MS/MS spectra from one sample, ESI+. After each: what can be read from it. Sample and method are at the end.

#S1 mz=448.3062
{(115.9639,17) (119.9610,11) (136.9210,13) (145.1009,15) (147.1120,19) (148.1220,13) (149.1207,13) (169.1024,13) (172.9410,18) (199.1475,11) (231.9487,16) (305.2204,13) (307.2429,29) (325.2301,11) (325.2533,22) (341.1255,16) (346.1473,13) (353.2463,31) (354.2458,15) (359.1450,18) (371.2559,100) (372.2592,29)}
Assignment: Ion formula C26H42NO5+; adduct and structure open. It comes off at 237 s.

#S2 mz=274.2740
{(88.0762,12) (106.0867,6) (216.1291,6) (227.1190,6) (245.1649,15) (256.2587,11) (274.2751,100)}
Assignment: Ion C16H36NO2+, likely [M+H]+ of C16H35NO2; structure open. It comes off at 228 s.

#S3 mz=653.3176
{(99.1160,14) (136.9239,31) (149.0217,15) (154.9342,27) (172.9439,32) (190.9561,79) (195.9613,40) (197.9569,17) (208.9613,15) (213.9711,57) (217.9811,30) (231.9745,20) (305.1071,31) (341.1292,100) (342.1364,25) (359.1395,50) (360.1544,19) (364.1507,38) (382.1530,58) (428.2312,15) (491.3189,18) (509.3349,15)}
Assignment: Small ions: 99.1160 C7H15+. No formula scored well. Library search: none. It comes off at 209 s.

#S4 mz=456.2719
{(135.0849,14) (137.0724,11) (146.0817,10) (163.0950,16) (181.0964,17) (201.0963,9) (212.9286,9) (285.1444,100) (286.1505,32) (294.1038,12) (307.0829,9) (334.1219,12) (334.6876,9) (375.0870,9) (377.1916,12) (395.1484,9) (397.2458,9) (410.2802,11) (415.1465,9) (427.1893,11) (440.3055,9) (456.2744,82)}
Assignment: Small ions: 146.0817 C6H12NO3+. No formula scored well. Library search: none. It comes off at 163 s.

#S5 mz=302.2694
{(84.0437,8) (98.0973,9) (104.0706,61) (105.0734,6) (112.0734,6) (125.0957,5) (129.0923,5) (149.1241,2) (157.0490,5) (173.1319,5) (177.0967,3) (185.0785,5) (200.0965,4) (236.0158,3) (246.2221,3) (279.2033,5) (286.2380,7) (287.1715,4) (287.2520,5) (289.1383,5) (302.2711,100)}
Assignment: Best ion formula, uncertain: C17H36NO3+. Confidence 0.55. It comes off at 241 s.
Fragment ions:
  302.2711: C17H36NO3+ (precursor)
  286.2380: C16H32NO3+ loss of CH4
  125.0957: C8H13O+ loss of C9H23NO2
  104.0706: C4H10NO2+ loss of C13H26O
  98.0973: C6H12N+
  84.0437: C4H6NO+

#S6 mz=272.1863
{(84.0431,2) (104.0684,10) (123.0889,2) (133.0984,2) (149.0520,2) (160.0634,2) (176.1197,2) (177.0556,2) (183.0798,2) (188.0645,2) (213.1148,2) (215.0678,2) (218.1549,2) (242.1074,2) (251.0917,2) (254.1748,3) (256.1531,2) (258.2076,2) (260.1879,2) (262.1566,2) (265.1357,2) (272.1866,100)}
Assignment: Losses from the precursor: H2O to 254.1748, 3 H2O to 218.1549. No formula scored well. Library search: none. It comes off at 151 s.

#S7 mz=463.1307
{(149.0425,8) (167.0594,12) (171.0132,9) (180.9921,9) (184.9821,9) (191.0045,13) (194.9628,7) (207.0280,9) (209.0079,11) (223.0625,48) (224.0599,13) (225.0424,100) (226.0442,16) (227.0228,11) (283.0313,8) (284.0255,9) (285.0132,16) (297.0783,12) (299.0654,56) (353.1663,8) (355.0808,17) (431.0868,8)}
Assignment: Best ion formula, uncertain: C23H22F3N2O3S+. Confidence 0.80. It comes off at 367 s.
Fragment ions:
  355.0808: C20H16FO3S+ loss of C3H6F2N2
  353.1663: C21H22FN2O2+ loss of C2F2OS
  167.0594: C11H7N2+

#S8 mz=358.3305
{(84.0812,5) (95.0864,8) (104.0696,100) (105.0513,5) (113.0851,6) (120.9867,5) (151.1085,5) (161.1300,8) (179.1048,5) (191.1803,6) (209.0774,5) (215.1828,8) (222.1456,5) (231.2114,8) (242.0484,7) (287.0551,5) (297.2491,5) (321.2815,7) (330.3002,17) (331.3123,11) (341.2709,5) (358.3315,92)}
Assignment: Losses from the precursor: C2H4 to 330.3002. Small ions: 104.0696 C4H10NO2+, 95.0864 C7H11+, 84.0812 C5H10N+. Candidate ion formulas, none certain: C21H44NO3+ (score 0.40, explains 37%). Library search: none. It comes off at 316 s.

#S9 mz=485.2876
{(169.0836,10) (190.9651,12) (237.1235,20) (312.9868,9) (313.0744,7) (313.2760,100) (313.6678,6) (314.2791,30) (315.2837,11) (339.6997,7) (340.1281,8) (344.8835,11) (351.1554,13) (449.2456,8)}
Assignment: Ion formula C22H46O9P+; adduct and structure open. A better scan would help confirm this. It comes off at 289 s.

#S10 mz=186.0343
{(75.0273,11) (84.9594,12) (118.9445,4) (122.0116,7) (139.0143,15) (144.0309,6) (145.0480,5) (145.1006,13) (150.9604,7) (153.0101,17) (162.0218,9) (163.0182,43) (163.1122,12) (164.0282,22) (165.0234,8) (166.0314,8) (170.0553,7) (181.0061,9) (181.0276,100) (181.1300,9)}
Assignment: No formula scored well. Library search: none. It comes off at 175 s.

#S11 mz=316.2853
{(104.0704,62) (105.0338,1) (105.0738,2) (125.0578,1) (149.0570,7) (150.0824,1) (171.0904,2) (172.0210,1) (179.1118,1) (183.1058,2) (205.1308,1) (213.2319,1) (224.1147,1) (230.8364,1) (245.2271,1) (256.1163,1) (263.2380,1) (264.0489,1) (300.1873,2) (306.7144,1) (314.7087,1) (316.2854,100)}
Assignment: Best ion formula, uncertain: C18H38NO3+. Confidence 0.84. It comes off at 254 s.
Fragment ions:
  316.2854: C18H38NO3+ (precursor)
  104.0704: C4H10NO2+

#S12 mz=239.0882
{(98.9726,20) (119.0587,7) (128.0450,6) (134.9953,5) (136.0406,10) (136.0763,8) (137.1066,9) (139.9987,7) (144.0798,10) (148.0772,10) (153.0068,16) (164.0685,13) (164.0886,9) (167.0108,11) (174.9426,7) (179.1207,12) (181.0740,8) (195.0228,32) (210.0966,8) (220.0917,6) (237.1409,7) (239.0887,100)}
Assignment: No formula scored well. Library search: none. It comes off at 152 s.

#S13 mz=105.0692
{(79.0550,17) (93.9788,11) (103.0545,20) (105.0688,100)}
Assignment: Ion formula C8H9+; adduct and structure open. A better scan would help confirm this. It comes off at 172 s.

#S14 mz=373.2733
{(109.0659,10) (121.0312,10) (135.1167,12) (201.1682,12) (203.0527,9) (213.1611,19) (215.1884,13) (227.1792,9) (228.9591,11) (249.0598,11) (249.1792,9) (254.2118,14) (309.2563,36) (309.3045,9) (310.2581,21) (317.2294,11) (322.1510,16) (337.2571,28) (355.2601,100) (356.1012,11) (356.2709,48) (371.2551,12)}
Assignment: Ion formula C24H37O3+; adduct and structure open. It comes off at 333 s.

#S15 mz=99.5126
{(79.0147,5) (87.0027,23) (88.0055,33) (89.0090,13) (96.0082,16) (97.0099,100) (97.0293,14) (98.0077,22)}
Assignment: No formula scored well. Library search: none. It comes off at 324 s.
